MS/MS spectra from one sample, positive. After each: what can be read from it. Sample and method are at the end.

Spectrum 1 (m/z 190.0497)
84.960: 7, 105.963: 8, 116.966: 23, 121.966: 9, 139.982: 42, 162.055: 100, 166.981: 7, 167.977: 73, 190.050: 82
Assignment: [M+H]+ of C10H7NO3; best candidate, uncertain: Kynurenic acid, O=C(O)c1cc(=O)c2ccccc2[nH]1. RT 78 s.

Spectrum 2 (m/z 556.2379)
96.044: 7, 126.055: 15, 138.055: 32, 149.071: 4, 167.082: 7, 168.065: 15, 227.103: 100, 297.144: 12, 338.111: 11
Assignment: Fragments with one fitting formula: 167.082 C8H11N2O2+, 126.055 C6H8NO2+, 96.044 C5H6NO+. RT 29 s.

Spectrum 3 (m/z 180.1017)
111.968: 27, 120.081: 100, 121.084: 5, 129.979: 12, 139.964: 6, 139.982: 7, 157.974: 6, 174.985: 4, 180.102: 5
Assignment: [M+H]+ of C10H13NO2, probably Methyl l-phenylalaninate, COC(=O)C(N)Cc1ccccc1. RT 75 s.
Peak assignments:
180.102: C10H14NO2+ precursor
120.081: C8H10N+ phenylalanine immonium
Chance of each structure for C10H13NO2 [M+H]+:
Methyl l-phenylalaninate, COC(=O)C(N)Cc1ccccc1: 0.72
not listed: 0.28

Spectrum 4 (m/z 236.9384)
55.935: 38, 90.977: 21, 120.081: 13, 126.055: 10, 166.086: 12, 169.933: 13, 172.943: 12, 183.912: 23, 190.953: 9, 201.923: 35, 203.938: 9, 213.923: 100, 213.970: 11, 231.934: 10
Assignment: Likely inorganic or metal-containing ion. RT 58 s.

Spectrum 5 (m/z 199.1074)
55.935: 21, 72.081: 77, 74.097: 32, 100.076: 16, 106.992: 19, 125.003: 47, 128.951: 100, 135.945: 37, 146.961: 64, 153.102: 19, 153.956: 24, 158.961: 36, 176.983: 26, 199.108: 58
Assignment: Best ion formula, uncertain: C9H15N2O3+. This scan alone may not settle the call. Much of the strong signal is not assigned to this ion. RT 26 s.

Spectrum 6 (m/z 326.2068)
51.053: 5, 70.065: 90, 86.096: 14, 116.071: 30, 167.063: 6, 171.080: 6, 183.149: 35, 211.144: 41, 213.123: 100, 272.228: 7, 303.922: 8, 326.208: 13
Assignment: [M+H]+ of C16H27N3O4; a weak lead is Ile-Pro-Pro, CCC(C)C(N)C(=O)N1CCCC1C(=O)N1CCCC1C(=O)O or something close to it. RT 39 s.
Peak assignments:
326.208: C16H28N3O4+ precursor
213.123: C10H17N2O3+
211.144: C11H19N2O2+
183.149: C10H19N2O+
171.080: C12H11O+
116.071: C5H10NO2+
86.096: C5H12N+
70.065: C4H8N+
Chance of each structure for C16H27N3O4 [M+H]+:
Ile-Pro-Pro, CCC(C)C(N)C(=O)N1CCCC1C(=O)N1CCCC1C(=O)O: 0.56
Leu-Pro-Pro, CC(C)CC(N)C(=O)N1CCCC1C(=O)N1CCCC1C(=O)O: 0.13
not listed: 0.31

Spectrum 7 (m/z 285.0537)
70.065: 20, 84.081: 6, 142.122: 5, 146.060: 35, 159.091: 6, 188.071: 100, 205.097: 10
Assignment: [M+H]+ of C11H12N2O5S, probably 3-(1H-indol-3-yl)-2-(sulfoamino)propanoic acid, O=C(O)C(Cc1c[nH]c2ccccc12)NS(=O)(=O)O. RT 37 s.
Peak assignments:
205.097: C11H13N2O2+ (piece *NC(Cc1c[nH]c2ccccc12)C(=O)O)
188.071: C11H10NO2+ (piece *C(Cc1c[nH]c2ccccc12)C(=O)O)
159.091: C10H11N2+ tryptophan immonium
146.060: C9H8NO+
84.081: C5H10N+
70.065: C4H8N+
Chance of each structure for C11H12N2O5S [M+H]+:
3-(1H-indol-3-yl)-2-(sulfoamino)propanoic acid, O=C(O)C(Cc1c[nH]c2ccccc12)NS(=O)(=O)O: 0.74
not listed: 0.26

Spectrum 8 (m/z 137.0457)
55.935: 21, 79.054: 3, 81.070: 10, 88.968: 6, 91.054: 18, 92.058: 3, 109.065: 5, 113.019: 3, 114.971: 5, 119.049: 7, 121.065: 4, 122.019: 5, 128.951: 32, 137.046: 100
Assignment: Best ion formula, uncertain: C5H5N4O+. This scan alone may not settle the call. RT 25 s.

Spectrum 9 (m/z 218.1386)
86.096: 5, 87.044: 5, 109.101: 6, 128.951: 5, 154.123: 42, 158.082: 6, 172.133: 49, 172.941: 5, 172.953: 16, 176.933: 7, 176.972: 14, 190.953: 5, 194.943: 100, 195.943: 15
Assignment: Ion formula C10H20NO4+; adduct and structure open. Much of the strong signal is not assigned to this ion. RT 64 s.

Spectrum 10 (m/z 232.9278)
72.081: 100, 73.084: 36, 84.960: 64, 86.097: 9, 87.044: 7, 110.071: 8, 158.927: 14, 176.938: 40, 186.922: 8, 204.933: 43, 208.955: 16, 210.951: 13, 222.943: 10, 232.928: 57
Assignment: Likely inorganic or metal-containing ion. RT 62 s.

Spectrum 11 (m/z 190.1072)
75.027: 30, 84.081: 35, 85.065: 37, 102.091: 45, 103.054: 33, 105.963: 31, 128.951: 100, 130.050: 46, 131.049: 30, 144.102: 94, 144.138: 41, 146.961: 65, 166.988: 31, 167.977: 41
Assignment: Ion formula C8H16NO4+; adduct and structure open. Much of the strong signal is not assigned to this ion. RT 28 s.

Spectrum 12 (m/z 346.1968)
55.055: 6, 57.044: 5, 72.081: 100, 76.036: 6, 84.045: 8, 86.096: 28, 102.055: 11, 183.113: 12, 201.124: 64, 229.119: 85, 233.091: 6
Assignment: Likely formula C15H27N3O6 ([M+H]+, ion C15H28N3O6+). RT 72 s.
Peak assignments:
233.091: C12H13N2O3+
229.119: C10H17N2O4+
201.124: C9H17N2O3+
183.113: C9H15N2O2+
102.055: C4H8NO2+
86.096: C5H12N+
84.045: C4H6NO+
72.081: C4H10N+
57.044: C2H5N2+
55.055: C4H7+
Chance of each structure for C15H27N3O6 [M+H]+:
Val-Glu-Val, CC(C)C(N)C(=O)NC(CCC(=O)O)C(=O)NC(C(=O)O)C(C)C: 0.28
Glu-Val-Val, CC(C)C(NC(=O)C(NC(=O)C(N)CCC(=O)O)C(C)C)C(=O)O: 0.10
not listed: 0.62

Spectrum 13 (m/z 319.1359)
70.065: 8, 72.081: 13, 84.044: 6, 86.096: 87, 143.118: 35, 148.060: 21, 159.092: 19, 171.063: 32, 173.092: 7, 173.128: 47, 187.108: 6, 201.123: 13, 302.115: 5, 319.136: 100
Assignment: Candidate ion formulas, none certain: C10H19N6O6+ (91% of fragment height). Fragments with one fitting formula: 173.128 C8H17N2O2+, 159.092 C10H11N2+, 143.118 C7H15N2O+, 86.096 C5H12N+, 84.044 C4H6NO+, 72.081 C4H10N+, 70.065 C4H8N+. Often a marker: 159.092 (tryptophan immonium), 86.096 (leucine or isoleucine immonium); isomers are possible. RT 31 s.

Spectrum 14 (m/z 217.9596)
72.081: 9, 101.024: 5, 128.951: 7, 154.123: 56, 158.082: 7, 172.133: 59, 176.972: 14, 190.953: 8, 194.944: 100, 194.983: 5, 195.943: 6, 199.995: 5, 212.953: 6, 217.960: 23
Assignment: Probably not a sample metabolite as such: salt cluster ion, C4H7NO3NaK2+. RT 65 s.

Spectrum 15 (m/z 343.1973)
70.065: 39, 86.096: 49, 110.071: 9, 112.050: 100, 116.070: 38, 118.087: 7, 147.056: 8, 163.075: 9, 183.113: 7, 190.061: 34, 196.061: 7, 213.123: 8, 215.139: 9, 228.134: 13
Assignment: [M+H]+ of C15H26N4O5; a weak lead is Leu-Asn-Pro, CC(C)CC(N)C(=O)NC(CC(N)=O)C(=O)N1CCCC1C(=O)O or something close to it. RT 37 s.
Peak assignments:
228.134: C10H18N3O3+
215.139: C10H19N2O3+
213.123: C10H17N2O3+
196.061: C9H10NO4+
183.113: C9H15N2O2+
163.075: C10H11O2+
147.056: C8H7N2O+
118.087: C5H12NO2+
116.070: C5H10NO2+
112.050: C4H6N3O+
110.071: C5H8N3+
86.096: C5H12N+
70.065: C4H8N+
Chance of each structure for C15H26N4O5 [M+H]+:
Leu-Asn-Pro, CC(C)CC(N)C(=O)NC(CC(N)=O)C(=O)N1CCCC1C(=O)O: 0.10
Ile-Asn-Pro, CCC(C)C(N)C(=O)NC(CC(N)=O)C(=O)N1CCCC1C(=O)O: 0.03
not listed: 0.87

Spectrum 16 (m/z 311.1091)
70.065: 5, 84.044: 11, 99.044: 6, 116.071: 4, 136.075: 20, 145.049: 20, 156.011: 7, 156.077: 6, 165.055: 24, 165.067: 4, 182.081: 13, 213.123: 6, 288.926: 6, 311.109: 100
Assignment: Fragments with one fitting formula: 116.071 C5H10NO2+, 99.044 C5H7O2+, 84.044 C4H6NO+, 70.065 C4H8N+. Often a marker: 84.044 (glutamate or glutamine fragment), 70.065 (proline immonium); isomers are possible. RT 31 s.

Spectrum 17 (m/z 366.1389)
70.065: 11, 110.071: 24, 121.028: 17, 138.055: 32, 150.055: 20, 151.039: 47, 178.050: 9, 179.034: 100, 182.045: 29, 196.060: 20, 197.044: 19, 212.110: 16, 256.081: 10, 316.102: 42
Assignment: [M+H]+ of C14H23NO10; a weak lead is N-acetyl-9-O-acetyl-2-O-methyl-alpha-neuraminic acid, COC1(C(=O)O)CC(O)C(NC(C)=O)C(C(O)C(O)COC(C)=O)O1 or something close to it. RT 25 s.
Peak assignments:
316.102: C13H18NO8+
256.081: C11H14NO6+
197.044: C9H9O5+
196.060: C9H10NO4+
182.045: C8H8NO4+
179.034: C9H7O4+
178.050: C9H8NO3+
151.039: C8H7O3+
150.055: C8H8NO2+
138.055: C7H8NO2+
121.028: C7H5O2+
70.065: C4H8N+
Chance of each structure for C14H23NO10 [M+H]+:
N-acetyl-9-O-acetyl-2-O-methyl-alpha-neuraminic acid, COC1(C(=O)O)CC(O)C(NC(C)=O)C(C(O)C(O)COC(C)=O)O1: 0.35
COC(COC(C)=O)C(O)C1OC(O)(C(=O)O)CC(O)C1NC(C)=O: 0.07
COC1(C(=O)O)CC(OC(C)=O)C(NC(C)=O)C(C(O)C(O)CO)O1: 0.05
COC(CO)C(O)C1OC(O)(C(=O)O)CC(OC(C)=O)C1NC(C)=O: 0.03
not listed: 0.50

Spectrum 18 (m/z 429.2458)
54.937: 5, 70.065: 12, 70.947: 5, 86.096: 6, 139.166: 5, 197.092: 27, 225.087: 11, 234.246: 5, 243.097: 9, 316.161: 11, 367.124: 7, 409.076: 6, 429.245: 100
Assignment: Best ion formula, uncertain: C18H33N6O6+. This scan alone may not settle the call. RT 57 s.
Peak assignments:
429.245: C18H33N6O6+ precursor
316.161: C12H22N5O5+
243.097: C10H15N2O5+
225.087: C10H13N2O4+
197.092: C9H13N2O3+
86.096: C5H12N+
70.065: C4H8N+

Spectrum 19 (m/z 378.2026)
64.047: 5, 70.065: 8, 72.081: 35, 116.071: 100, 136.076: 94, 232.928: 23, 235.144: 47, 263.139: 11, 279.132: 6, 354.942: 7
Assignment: [M+H]+ of C19H27N3O5; a weak lead is Tyr-Val-Pro, CC(C)C(NC(=O)C(N)Cc1ccc(O)cc1)C(=O)N1CCCC1C(=O)O or something close to it. RT 87 s.
Peak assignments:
263.139: C14H19N2O3+
235.144: C13H19N2O2+
136.076: C8H10NO+
116.071: C5H10NO2+
72.081: C4H10N+
70.065: C4H8N+
Chance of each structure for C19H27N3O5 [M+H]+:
Val-Tyr-Pro, CC(C)C(N)C(=O)NC(Cc1ccc(O)cc1)C(=O)N1CCCC1C(=O)O: 0.27
Tyr-Val-Pro, CC(C)C(NC(=O)C(N)Cc1ccc(O)cc1)C(=O)N1CCCC1C(=O)O: 0.20
not listed: 0.53

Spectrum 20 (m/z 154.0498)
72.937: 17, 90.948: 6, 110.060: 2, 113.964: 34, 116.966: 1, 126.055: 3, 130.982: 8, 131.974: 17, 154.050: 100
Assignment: Likely inorganic or metal-containing ion. RT 33 s.

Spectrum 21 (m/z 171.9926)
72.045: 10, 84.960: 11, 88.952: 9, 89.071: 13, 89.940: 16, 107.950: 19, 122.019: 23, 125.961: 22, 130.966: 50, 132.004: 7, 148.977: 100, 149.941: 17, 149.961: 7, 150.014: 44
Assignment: Likely inorganic or metal-containing ion. RT 52 s.

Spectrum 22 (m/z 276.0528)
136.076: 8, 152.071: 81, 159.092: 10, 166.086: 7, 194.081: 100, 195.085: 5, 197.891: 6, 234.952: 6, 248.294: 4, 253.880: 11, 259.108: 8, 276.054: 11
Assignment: Best ion formula, uncertain: C10H14NO6S+. RT 61 s.
Peak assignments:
276.054: C10H14NO6S+ precursor
194.081: C10H12NO3+
166.086: C9H12NO2+
152.071: C8H10NO2+
136.076: C8H10NO+

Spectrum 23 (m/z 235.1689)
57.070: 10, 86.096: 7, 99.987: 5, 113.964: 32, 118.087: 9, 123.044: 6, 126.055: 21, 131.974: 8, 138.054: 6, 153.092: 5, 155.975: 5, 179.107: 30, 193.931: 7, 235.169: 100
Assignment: Losses from the precursor: C4H8 to 179.107. Fragments with one fitting formula: 153.092 C9H13O2+, 123.044 C7H7O2+, 86.096 C5H12N+, 57.070 C4H9+. Often a marker: 86.096 (leucine or isoleucine immonium); isomers are possible. RT 55 s.

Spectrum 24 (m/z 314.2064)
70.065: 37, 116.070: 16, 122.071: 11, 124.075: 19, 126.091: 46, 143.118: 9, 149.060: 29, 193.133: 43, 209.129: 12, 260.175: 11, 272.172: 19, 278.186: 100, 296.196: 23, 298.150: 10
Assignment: Candidate ion formulas, none certain: C15H28N3O4+ (90% of fragment height). If right, neutral C15H27N3O4, [M+H]+. Under C15H28N3O4+: fragment formulas: 296.196 C15H26N3O3+, 278.186 C15H24N3O2+, 260.175 C15H22N3O+, 209.129 C11H17N2O2+, 193.133 C11H17N2O+, 149.060 C9H9O2+, 143.118 C7H15N2O+, 126.091 C7H12NO+, 124.075 C7H10NO+, 122.071 C6H8N3+, 116.070 C5H10NO2+, 70.065 C4H8N+. Losses from the precursor: H2O to 296.196, 2 H2O to 278.186, 3 H2O to 260.175. RT 25 s.

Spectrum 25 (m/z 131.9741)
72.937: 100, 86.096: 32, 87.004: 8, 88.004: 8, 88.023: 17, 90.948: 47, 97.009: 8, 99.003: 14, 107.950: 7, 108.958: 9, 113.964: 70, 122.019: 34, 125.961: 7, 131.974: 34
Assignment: Probably not a sample metabolite as such: iron adduct ion, FeC2H6NO2+. RT 82 s.

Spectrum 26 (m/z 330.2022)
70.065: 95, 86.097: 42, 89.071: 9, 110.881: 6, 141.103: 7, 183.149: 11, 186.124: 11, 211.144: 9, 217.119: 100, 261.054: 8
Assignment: [M+H]+ of C15H27N3O5; a weak lead is Ile-Pro-Thr, CCC(C)C(N)C(=O)N1CCCC1C(=O)NC(C(=O)O)C(C)O or something close to it. RT 49 s.
Peak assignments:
217.119: C9H17N2O4+
211.144: C11H19N2O2+
186.124: C8H16N3O2+
183.149: C10H19N2O+
141.103: C7H13N2O+
89.071: C3H9N2O+
86.097: C5H12N+
70.065: C4H8N+
Chance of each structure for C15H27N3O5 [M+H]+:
Ile-Pro-Thr, CCC(C)C(N)C(=O)N1CCCC1C(=O)NC(C(=O)O)C(C)O: 0.59
Leu-Pro-Thr, CC(C)CC(N)C(=O)N1CCCC1C(=O)NC(C(=O)O)C(C)O: 0.12
not listed: 0.29

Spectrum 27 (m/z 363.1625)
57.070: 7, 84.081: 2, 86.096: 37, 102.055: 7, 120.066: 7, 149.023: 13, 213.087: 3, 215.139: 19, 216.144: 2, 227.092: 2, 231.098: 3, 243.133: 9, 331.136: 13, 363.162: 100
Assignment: Losses from the precursor: CH4O to 331.136. Fragments with one fitting formula: 120.066 C4H10NO3+, 102.055 C4H8NO2+, 86.096 C5H12N+, 84.081 C5H10N+, 57.070 C4H9+. Often a marker: 86.096 (leucine or isoleucine immonium); isomers are possible. RT 32 s.

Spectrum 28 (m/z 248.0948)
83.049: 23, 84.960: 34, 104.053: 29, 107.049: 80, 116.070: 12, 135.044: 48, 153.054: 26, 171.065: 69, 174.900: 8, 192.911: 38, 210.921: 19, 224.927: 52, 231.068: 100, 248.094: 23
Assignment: Best ion formula, uncertain: C10H18NO4S+. RT 42 s.
Peak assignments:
248.094: C10H18NO4S+ precursor
231.068: C10H15O4S+
171.065: C8H11O4+
153.054: C8H9O3+
135.044: C8H7O2+
116.070: C5H10NO2+
107.049: C7H7O+
104.053: C4H10NS+
83.049: C5H7O+

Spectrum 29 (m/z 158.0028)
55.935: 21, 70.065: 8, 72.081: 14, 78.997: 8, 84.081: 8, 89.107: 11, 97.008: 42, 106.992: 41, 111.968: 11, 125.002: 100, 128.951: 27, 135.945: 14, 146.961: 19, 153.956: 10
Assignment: Unknown. RT 24 s.

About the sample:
Sample origin: Mus musculus
MS platform: Q Exactive
Preparation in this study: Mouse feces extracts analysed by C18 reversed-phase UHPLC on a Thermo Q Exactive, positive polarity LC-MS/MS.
Material: feces
Medium: high-fat diet
Genotype: Fpr1 knockout
Project: SEED - Fpr1
Keywords: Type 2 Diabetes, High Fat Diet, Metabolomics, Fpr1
